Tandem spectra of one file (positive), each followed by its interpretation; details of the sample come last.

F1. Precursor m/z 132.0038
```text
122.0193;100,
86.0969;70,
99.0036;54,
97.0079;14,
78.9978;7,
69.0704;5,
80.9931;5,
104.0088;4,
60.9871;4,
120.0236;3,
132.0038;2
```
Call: Reads as magnesium adduct ion (MgC4H5O2Na+). (p = 0.94). Eluted at 371 s.

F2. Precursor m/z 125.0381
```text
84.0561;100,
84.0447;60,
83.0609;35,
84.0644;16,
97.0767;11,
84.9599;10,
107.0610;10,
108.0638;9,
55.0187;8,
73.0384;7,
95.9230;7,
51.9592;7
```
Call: Unknown. Eluted at 391 s.

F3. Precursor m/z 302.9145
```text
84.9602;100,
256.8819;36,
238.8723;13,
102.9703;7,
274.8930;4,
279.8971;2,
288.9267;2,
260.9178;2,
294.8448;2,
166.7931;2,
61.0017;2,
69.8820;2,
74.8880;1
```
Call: Likely inorganic or metal-containing ion. (p = 0.80). Eluted at 18 s.

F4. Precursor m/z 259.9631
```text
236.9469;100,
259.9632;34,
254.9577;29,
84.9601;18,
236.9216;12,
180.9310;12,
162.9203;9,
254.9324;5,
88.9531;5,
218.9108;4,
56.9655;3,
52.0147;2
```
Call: Likely inorganic or metal-containing ion. (p = 0.80). Eluted at 275 s.

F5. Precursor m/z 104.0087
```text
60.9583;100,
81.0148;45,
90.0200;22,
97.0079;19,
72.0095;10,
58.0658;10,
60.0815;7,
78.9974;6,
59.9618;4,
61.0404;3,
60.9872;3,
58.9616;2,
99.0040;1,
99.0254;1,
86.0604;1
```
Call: No annotation. Eluted at 142 s.

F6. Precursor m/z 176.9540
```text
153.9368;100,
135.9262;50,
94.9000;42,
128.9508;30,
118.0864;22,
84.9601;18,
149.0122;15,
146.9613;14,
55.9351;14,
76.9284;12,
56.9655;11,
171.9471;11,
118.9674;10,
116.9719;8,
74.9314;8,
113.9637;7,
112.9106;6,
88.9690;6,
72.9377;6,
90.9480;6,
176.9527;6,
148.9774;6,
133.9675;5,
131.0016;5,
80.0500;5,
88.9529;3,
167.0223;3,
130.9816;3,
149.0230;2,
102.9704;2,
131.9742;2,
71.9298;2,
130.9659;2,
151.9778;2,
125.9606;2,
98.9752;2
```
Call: Likely inorganic or metal-containing ion. (p = 0.80). Eluted at 17 s.

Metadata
MS platform: Q Exactive Plus
Study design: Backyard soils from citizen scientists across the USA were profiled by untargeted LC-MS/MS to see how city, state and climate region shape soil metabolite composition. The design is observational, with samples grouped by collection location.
Sample metadata: state: OK; extract: methanol/dichloromethane/ethyl acetate/acetonitrile 1:1:1:1; setting: city: Newalla; method: C18 reverse phase, positive mode, Q Exactive Plus; material: backyard soil
Dataset: Universtiy of Oklahoma USA soils 2019
